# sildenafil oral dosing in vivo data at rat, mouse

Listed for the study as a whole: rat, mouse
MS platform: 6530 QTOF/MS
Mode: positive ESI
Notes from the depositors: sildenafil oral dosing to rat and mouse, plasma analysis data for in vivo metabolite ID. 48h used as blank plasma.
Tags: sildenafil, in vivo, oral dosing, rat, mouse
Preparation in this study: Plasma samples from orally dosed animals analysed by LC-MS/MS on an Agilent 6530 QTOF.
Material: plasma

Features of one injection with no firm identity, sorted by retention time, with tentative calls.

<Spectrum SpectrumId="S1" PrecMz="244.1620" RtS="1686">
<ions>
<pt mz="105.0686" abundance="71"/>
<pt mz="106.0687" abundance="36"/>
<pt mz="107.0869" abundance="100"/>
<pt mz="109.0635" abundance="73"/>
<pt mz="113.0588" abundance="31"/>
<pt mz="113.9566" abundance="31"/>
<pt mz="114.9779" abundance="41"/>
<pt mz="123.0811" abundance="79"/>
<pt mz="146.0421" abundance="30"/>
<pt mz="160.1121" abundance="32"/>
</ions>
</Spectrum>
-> Formula: undetermined. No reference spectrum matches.

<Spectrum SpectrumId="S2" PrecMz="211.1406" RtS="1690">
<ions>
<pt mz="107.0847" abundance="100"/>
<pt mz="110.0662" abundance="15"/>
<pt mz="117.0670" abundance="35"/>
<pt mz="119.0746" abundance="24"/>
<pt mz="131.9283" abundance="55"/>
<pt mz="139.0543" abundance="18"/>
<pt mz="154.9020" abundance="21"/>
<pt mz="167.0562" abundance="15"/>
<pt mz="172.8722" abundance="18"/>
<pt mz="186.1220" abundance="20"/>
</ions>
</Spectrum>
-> Formula: undetermined. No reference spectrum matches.

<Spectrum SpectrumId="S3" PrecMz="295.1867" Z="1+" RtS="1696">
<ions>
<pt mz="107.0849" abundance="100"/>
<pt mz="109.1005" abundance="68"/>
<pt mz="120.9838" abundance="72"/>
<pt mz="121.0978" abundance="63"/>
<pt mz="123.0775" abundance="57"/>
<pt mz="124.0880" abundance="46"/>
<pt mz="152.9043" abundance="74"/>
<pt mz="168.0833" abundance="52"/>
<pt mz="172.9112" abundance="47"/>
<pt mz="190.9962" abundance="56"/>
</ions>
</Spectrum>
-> By mass alone: 109.1005 C8H13+. Formula: undetermined. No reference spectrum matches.

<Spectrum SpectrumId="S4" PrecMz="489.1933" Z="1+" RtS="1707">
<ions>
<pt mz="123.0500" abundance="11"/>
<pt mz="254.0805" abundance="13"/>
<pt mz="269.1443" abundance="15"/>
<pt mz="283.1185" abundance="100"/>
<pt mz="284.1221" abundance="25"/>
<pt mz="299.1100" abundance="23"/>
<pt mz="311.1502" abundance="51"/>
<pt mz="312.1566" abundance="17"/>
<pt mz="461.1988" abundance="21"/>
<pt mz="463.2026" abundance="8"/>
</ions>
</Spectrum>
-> Mass differences fit CO to 461.1988. Formula: undetermined. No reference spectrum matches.

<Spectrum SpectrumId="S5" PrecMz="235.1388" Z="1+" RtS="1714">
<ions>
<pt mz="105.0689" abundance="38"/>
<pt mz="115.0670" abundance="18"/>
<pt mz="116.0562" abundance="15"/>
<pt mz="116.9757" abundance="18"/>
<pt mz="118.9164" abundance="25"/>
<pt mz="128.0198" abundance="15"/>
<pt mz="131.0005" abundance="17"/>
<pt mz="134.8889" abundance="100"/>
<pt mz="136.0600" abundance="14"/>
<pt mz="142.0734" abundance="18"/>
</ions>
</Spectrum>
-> Formula: undetermined. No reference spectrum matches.

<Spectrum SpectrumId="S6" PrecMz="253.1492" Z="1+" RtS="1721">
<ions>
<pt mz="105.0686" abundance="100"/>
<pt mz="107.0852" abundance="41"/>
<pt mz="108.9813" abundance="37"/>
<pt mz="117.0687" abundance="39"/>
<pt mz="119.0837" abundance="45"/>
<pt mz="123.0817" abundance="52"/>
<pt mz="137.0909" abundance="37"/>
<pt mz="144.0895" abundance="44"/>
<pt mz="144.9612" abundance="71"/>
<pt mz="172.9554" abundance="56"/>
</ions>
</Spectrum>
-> Formula: undetermined. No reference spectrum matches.

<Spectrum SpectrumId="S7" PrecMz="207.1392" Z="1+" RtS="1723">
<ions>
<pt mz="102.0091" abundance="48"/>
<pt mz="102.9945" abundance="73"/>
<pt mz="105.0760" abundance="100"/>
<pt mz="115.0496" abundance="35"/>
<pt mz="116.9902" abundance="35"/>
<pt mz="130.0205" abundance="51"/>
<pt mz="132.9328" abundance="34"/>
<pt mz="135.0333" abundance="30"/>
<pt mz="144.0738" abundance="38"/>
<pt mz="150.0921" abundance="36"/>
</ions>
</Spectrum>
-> Formula: undetermined. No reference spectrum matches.

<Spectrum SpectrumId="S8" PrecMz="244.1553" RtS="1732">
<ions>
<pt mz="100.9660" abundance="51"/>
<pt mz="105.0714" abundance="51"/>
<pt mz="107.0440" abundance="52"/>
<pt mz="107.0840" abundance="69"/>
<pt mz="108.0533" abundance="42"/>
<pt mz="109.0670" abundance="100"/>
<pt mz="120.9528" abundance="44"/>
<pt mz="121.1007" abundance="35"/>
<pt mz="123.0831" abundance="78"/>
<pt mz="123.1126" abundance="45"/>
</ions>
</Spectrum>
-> By mass alone: 121.1007 C9H13+. Formula: undetermined. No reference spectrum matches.
